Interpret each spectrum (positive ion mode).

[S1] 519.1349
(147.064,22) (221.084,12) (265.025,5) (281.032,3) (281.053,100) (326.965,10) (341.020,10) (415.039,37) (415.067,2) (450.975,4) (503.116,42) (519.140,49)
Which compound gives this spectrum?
Likely siloxane background ion. Estimated probability 0.95. RT = 8.0 min

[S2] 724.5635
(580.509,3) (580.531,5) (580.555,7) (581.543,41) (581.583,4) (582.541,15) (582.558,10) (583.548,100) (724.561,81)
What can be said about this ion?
Precursor loses C2H8NO4P to 583.548. Tentative formulas, best first: C42H79NO6P+, score 0.41. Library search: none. RT = 7.3 min

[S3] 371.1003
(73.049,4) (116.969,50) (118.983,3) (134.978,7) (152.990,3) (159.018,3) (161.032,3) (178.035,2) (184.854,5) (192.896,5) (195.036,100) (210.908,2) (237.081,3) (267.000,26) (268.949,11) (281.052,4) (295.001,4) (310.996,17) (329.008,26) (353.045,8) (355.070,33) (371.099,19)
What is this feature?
Likely siloxane background ion. This scan alone may not settle the call. Estimated probability 0.93. RT = 9.2 min

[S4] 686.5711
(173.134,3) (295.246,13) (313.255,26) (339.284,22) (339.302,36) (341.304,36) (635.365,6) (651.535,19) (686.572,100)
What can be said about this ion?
Ion C43H76NO5+, likely [M+NH4]+ of C43H72O5; structure open. Estimated probability 0.82. RT = 7.9 min.
Peak assignments: 173.134 C13H17+; 313.255 C22H33O+; 341.304 C21H41O3+; 651.535 C43H71O4+ (H2O + NH3 lost); 686.572 precursor

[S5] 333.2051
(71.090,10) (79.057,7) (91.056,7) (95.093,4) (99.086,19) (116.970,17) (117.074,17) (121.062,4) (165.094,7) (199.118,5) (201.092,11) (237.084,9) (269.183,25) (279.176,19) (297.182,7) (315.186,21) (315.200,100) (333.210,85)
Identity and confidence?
Tentative composition C20H29O4+. The call may need more than this one scan. Much of the strong signal is not assigned to this ion. RT = 8.6 min

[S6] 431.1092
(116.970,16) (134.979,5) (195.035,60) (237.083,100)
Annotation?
Tentative formulas, best first: C21H23N2O4S2+, score 0.10. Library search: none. RT = 7.5 min

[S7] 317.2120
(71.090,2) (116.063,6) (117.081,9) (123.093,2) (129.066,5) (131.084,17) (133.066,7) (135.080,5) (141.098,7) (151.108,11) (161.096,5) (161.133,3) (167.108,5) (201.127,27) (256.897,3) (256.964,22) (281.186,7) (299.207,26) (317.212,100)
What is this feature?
Tentative composition C20H29O3+. RT = 8.7 min

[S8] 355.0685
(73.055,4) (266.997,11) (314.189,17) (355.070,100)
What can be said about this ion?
Likely siloxane background ion. This scan alone may not settle the call. Estimated probability 0.93. RT = 9.2 min

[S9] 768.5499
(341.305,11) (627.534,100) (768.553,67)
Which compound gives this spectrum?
Tentative composition C43H79NO8P+. Estimated probability 0.85. RT = 7.0 min.
Peak assignments: 341.305 C21H41O3+; 627.534 C41H71O4+ (C2H8NO4P lost); 768.553 precursor

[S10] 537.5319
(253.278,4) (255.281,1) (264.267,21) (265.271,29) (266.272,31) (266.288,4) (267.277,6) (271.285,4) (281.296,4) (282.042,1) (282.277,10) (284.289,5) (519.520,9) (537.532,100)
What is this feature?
Tentative composition C34H69N2O2+. RT = 7.2 min

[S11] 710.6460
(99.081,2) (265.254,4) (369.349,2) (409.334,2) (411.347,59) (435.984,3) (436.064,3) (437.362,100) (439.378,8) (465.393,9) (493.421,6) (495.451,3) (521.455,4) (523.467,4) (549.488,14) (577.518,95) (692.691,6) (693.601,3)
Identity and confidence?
Tentative composition C47H84NO3+. The call may need more than this one scan. RT = 9.2 min

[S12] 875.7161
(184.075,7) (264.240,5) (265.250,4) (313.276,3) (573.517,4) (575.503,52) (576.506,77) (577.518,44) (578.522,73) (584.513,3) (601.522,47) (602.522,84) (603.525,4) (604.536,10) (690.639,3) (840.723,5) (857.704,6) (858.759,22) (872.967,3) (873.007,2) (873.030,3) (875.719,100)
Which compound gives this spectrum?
Tentative composition C55H96NaO6+. RT = 9.1 min.
Peak assignments: 265.250 C16H34NaO+; 857.704 C55H94NaO5+ (H2O lost); 875.719 precursor

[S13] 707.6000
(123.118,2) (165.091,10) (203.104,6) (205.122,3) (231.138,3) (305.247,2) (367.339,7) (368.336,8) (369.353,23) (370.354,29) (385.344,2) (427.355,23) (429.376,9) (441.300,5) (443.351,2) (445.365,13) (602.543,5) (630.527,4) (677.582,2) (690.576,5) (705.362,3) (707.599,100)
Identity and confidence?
Precursor loses NH3 to 690.576. Small ions: 123.118 C9H15+. No confident formula. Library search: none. RT = 9.7 min

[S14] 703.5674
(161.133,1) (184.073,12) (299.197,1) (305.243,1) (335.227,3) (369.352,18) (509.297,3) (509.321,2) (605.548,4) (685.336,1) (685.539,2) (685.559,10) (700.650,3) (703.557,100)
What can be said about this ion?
Precursor loses H2O to 685.559. Small ions: 161.133 C12H17+. No confident formula. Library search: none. RT = 9.3 min

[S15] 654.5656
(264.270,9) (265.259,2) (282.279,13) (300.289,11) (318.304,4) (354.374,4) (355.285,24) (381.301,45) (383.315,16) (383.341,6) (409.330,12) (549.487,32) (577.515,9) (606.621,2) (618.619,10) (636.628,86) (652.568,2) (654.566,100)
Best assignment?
Tentative composition C39H76NO6+. Likely class: Glycerolipids. Estimated probability 0.83. RT = 8.4 min.
Peak assignments: 264.270 C18H34N+; 282.279 C18H36NO+; 300.289 C18H38NO2+; 354.374 C23H48NO+; 355.285 C21H39O4+; 381.301 C23H41O4+; 383.315 C23H43O4+; 409.330 C25H45O4+; 549.487 C35H65O4+ (C4H11NO2 lost); 654.566 precursor

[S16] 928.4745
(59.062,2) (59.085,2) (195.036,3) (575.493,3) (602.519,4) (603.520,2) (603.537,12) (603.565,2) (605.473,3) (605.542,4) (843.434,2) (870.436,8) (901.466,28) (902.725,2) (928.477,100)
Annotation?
Precursor loses HCN to 901.466. Small ions: 59.085 C4H11+. No confident formula. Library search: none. RT = 9.0 min

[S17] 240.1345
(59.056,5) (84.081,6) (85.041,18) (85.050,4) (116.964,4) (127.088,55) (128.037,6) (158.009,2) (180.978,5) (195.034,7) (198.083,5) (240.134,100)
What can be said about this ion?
Small ions: 127.088 C6H11N2O+, 84.081 C5H10N+. No confident formula. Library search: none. RT = 8.5 min

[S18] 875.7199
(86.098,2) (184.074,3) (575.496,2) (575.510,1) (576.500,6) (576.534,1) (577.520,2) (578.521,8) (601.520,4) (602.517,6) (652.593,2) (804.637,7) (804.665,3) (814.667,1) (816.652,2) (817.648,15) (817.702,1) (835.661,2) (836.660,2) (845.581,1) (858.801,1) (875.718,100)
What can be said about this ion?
Tentative composition C49H100N2O8P+. Estimated probability 0.60. RT = 7.7 min.
Peak assignments: 86.098 C5H12N+; 184.074 C5H15NO4P+; 576.534 C37H70NO3+; 804.665 C49H91NO5P+ (H9NO3 lost); 814.667 C47H93NO7P+ (C2H7NO lost); 816.652 C46H91NO8P+ (C3H9N lost); 817.648 C45H90N2O8P+ (C4H10 lost); 817.702 C48H98O7P+ (CH2N2O lost); 875.718 precursor

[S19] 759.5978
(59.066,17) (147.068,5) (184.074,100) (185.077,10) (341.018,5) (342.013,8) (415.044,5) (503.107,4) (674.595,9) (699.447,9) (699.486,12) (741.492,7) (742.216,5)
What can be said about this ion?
Tentative formulas, best first: C42H84N2O7P+, score 0.10. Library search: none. RT = 8.6 min

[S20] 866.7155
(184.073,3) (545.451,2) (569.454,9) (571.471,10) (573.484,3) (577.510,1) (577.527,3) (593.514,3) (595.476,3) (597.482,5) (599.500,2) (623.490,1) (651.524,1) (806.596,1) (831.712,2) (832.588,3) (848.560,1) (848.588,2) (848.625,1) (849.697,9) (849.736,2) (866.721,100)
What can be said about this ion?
Precursor loses NH3 to 849.697. No confident formula. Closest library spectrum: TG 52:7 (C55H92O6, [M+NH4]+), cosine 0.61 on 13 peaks; too weak to name it. RT = 9.6 min

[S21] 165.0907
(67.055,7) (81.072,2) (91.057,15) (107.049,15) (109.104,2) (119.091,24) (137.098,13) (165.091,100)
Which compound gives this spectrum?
Composition C10H13O2+; not identified further. This scan alone may not settle the call. RT = 7.5 min

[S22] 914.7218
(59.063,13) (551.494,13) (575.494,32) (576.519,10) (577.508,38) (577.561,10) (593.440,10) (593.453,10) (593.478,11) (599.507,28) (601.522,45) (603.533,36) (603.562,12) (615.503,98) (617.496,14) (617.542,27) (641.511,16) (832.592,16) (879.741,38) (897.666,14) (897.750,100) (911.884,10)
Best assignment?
Tentative composition C59H96NO6+. Likely class: Glycerolipids. Estimated probability 0.59. RT = 9.7 min.
Peak assignments: 575.494 C36H65NO4+•; 577.508 C36H67NO4+•; 593.478 C36H65O6+; 599.507 C39H67O4+; 601.522 C39H69O4+; 603.533 C39H71O4+; 603.562 C39H73NO3+•; 617.496 C42H65O3+; 617.542 C39H71NO4+•; 641.511 C41H69O5+

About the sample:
Source given for the study: Homo sapiens/Rattus norvegicus
Study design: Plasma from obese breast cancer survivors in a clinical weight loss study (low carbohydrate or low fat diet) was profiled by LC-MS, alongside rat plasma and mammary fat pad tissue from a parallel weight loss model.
Method: QTOF positive mode
Title: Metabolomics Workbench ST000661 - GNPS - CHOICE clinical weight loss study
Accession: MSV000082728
